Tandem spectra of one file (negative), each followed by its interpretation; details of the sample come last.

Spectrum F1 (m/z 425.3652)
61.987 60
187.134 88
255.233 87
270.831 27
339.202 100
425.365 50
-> Fragment formulas: 255.233 C16H31O2-, 187.134 C10H19O3-. Tentative composition C26H49O4-. RT 11.2 min. Collision energy 24.

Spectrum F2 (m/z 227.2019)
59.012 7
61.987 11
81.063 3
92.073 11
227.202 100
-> Tentative composition C14H27O2-. Possibly formed in the source. RT 11.3 min. Collision energy 24.

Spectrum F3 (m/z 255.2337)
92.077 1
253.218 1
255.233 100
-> Ion C16H31O2-, likely [M-H]- of C16H32O2; structure open. RT 11.2 min. Collision energy 24.

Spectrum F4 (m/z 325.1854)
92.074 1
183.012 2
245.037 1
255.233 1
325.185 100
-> Composition C18H29O3S-; not identified further. This scan alone may not settle the call. RT 11.3 min. Collision energy 24.

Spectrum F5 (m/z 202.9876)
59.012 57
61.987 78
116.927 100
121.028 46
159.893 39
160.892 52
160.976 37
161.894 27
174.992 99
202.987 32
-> Mass differences fit CO to 174.992, C2H2O to 160.976. RT 11.5 min. Collision energy 24.

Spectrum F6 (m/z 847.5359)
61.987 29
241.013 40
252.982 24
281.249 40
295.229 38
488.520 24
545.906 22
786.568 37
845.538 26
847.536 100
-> Composition C44H80O13P-; not identified further. This scan alone may not settle the call. RT 11.2 min. Collision energy 24.

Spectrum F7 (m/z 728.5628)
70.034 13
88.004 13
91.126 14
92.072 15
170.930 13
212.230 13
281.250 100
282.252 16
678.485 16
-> Peaks explained: 281.250 C18H33O2-, 92.072 C3H10NO2-. Likely the lipid PE O-36:2 (C41H80NO7P, [M-H]-). (p = 0.80). RT 11.4 min. Collision energy 24.

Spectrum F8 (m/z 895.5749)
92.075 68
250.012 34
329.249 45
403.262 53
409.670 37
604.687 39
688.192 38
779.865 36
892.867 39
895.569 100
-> Composition C49H84O12P-; not identified further. This scan alone may not settle the call. RT 11.1 min. Collision energy 24.

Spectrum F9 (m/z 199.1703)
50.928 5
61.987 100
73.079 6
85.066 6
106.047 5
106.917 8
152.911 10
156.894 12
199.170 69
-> Reads as inorganic or metal-containing ion. (p = 0.80) The spectrum may be mixed. RT 11.3 min. Collision energy 24.

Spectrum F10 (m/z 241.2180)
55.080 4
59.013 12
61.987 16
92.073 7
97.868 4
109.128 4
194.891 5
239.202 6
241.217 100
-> Tentative composition C15H29O2-. This scan alone may not settle the call. RT 11.2 min. Collision energy 24.

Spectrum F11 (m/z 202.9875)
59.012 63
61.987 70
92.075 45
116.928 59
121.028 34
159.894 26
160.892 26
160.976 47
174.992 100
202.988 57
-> Reads as inorganic or metal-containing ion. This scan alone may not settle the call. (p = 0.78). RT 11.2 min. Collision energy 24.

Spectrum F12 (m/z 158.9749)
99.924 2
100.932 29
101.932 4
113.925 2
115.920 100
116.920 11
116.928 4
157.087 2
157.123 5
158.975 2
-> Reads as inorganic or metal-containing ion. (p = 0.80). RT 11.3 min. Collision energy 24.

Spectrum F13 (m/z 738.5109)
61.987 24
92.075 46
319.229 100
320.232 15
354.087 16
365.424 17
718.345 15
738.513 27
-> Tentative composition C41H73NO8P-. Class: Glycerophospholipids. (p = 0.72). RT 11.4 min. Collision energy 24.

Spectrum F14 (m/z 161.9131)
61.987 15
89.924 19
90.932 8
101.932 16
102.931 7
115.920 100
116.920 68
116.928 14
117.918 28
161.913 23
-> Reads as inorganic or metal-containing ion. (p = 0.80). RT 11.4 min. Collision energy 24.

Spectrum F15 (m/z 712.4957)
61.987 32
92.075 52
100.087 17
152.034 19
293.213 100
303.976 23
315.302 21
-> Tentative composition C39H71NO8P-. RT 11.2 min. Collision energy 24.

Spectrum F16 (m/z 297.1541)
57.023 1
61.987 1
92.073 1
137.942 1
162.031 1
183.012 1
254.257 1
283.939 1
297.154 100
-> Composition C16H25O3S-; not identified further. This scan alone may not settle the call. RT 11.1 min. Collision energy 24.

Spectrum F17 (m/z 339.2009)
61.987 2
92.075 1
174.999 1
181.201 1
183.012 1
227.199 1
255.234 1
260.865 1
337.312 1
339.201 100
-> Tentative composition C19H31O3S-. This scan alone may not settle the call. RT 11.4 min. Collision energy 24.

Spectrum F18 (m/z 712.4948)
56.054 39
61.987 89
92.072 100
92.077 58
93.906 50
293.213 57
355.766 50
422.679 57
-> Tentative composition C39H71NO8P-. This scan alone may not settle the call. Some main peaks are unassigned, so the spectrum may be mixed. RT 11.4 min. Collision energy 24.

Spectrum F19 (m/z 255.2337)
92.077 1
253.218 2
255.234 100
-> Tentative composition C16H31O2-. Possibly formed in the source. RT 11.4 min. Collision energy 24.

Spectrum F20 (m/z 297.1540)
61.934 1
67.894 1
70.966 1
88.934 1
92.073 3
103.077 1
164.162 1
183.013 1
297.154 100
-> Composition C16H25O3S-; not identified further. This scan alone may not settle the call. RT 11.3 min. Collision energy 24.

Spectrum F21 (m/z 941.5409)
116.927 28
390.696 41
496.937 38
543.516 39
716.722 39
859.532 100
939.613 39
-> Tentative composition C47H83NaO15P-. Another ion of the same compound would help confirm this. Some main peaks are unassigned, so the spectrum may be mixed. RT 11.1 min. Collision energy 24.

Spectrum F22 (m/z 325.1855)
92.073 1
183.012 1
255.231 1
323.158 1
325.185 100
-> Ion C18H29O3S-, likely [M-H]- of C18H30O3S; structure open. RT 11.4 min. Collision energy 24.

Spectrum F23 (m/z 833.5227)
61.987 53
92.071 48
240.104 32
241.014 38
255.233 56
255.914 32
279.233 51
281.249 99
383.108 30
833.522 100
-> Peaks explained: 281.249 C18H33O2-, 279.233 C18H31O2-, 255.233 C16H31O2-. Tentative composition C43H78O13P-. RT 11.1 min. Collision energy 24.

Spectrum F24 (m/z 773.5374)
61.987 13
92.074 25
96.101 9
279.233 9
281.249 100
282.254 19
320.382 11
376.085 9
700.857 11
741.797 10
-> Main product ions: 281.249 C18H33O2-, 279.233 C18H31O2-. Tentative composition C42H78O10P-. (p = 0.86). RT 11.1 min. Collision energy 24.

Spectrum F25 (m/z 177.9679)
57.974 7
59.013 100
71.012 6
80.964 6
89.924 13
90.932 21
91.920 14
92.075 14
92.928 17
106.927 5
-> Reads as inorganic or metal-containing ion. (p = 0.80). RT 11.3 min. Collision energy 24.

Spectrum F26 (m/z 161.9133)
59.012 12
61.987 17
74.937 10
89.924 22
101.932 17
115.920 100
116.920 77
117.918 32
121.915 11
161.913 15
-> Reads as inorganic or metal-containing ion. (p = 0.80) The spectrum may be mixed. RT 11.1 min. Collision energy 24.

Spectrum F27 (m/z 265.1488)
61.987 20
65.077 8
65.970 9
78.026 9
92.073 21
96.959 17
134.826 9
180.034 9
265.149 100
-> Tentative composition C12H25O4S-. RT 11.3 min. Collision energy 24.

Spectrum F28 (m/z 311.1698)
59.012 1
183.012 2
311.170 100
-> Ion C17H27O3S-, likely [M-H]- of C17H28O3S; structure open. Class: Benzene and substituted derivatives. This scan alone may not settle the call. (p = 0.91). RT 11.3 min. Collision energy 24.

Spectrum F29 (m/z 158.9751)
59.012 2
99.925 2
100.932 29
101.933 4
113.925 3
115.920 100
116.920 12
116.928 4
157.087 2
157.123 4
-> Reads as inorganic or metal-containing ion. (p = 0.80). RT 11.1 min. Collision energy 24.

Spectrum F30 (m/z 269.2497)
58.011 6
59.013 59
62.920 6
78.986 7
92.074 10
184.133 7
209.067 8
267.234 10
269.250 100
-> Composition C17H33O2-; not identified further. Possibly formed in the source. The spectrum may be mixed. RT 11.1 min. Collision energy 24.

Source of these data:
Sample origin: Homo sapiens
Mass spectrometer: Thermo Q Exactive Orbitrap
Preparation in this study: Cells extracted with cold methanol (2e6 cells/mL), 30 min at -20C, clarified by centrifugation. Reversed-phase UPLC HSS T3, Q Exactive Orbitrap, top10 DDA, positive and negative modes; LipidSearch.
Genotype: IFITM3 overexpression
Strain: THP1
Material: cultured cells
Run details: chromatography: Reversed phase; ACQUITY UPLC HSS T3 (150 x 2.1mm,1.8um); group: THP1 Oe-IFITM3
Data set: IFN-inducible phospholipid levels govern endosomal antiviral immunity
